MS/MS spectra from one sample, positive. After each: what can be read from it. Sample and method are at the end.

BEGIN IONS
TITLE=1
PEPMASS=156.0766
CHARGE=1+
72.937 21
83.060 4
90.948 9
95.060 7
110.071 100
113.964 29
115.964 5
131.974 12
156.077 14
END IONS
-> Tentatively histidine, NC(Cc1c[nH]cn1)C(=O)O (C6H9N3O2, [M+H]+). (p = 0.60). RT = 2.3 min.
Candidates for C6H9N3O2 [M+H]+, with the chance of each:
- histidine, NC(Cc1c[nH]cn1)C(=O)O: 0.60
- none of these: 0.40
Fragment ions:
- 83.060: C4H7N2+
- 95.060: C5H7N2+
- 110.071: C5H8N3+
- 156.077: precursor

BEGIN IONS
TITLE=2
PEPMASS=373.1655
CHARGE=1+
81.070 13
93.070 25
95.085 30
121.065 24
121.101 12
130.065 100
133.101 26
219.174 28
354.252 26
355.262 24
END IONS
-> Low-mass fragments fit 133.101 C10H13+, 130.065 C9H8N+, 121.101 C9H13+, 121.065 C8H9O+, 95.085 C7H11+, 93.070 C7H9+, 81.070 C6H9+. Commonly read as 130.065 (indole methylene), though other structures fit. Candidate ion formulas, none certain: C22H21N4O2+, score 0.17. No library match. RT = 3.7 min

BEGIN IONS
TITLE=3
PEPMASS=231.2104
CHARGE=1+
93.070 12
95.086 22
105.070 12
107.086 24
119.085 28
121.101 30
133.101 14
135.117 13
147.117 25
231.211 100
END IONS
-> Composition C17H27+; not identified further. A better scan would help confirm this. (p = 0.98). RT = 6.6 min.
Fragment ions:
- 93.070: C7H9+
- 95.086: C7H11+
- 105.070: C8H9+
- 107.086: C8H11+
- 119.085: C9H11+
- 121.101: C9H13+
- 133.101: C10H13+
- 135.117: C10H15+
- 147.117: C11H15+
- 231.211: precursor

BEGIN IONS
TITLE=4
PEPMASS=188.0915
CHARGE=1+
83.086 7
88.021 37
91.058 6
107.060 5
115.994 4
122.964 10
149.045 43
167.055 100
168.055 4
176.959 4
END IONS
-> Likely siloxane background ion. (p = 0.95). RT = 9.6 min

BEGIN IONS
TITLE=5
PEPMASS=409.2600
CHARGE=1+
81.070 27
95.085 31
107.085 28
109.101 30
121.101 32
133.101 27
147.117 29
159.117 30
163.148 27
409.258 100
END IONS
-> Low-mass fragments fit 163.148 C12H19+, 159.117 C12H15+, 147.117 C11H15+, 133.101 C10H13+, 121.101 C9H13+, 109.101 C8H13+, 107.085 C8H11+, 95.085 C7H11+, 81.070 C6H9+. No confident formula. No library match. RT = 5.2 min

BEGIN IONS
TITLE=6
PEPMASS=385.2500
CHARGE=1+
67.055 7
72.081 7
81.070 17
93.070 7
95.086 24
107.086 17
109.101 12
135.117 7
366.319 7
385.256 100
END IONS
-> Low-mass fragments fit 135.117 C10H15+, 109.101 C8H13+, 107.086 C8H11+, 95.086 C7H11+, 93.070 C7H9+, 81.070 C6H9+, 72.081 C4H10N+, 67.055 C5H7+. No confident formula. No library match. RT = 4.6 min

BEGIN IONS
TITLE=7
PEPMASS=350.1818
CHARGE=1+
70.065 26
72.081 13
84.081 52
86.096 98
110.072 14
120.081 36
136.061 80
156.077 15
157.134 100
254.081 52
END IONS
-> Low-mass fragments fit 157.134 C8H17N2O+, 136.061 C5H6N5+, 120.081 C8H10N+, 86.096 C5H12N+, 84.081 C5H10N+, 72.081 C4H10N+, 70.065 C4H8N+. Commonly read as 136.061 (protonated adenine), 120.081 (phenylalanine immonium), 86.096 (leucine or isoleucine immonium), though other structures fit. Candidate ion formulas, none certain: C16H24N5O4+, score 0.29. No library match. RT = 3.0 min

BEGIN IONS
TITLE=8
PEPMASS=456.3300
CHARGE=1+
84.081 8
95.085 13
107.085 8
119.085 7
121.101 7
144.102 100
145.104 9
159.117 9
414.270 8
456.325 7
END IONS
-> Low-mass fragments fit 159.117 C12H15+, 144.102 C7H14NO2+, 121.101 C9H13+, 119.085 C9H11+, 107.085 C8H11+, 95.085 C7H11+, 84.081 C5H10N+. Candidate ion formulas, none certain: C25H46NO6+, score 0.39. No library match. RT = 4.2 min

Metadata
Organism: Mus musculus
Instrument: Q Exactive
Sample: extract: methanol-water (1:1); material: stool; time: post stress; sleep: ad libitum; method: C18 reverse phase, positive mode, Q Exactive; latitude and longitude as deposited: 42.06 N, 87.67 W; strain: C57BL/6N; treatment: MV
Study: ONR Primary - Stool
Keywords: sleep, GNPS, ONR, Stool, Metabolomics
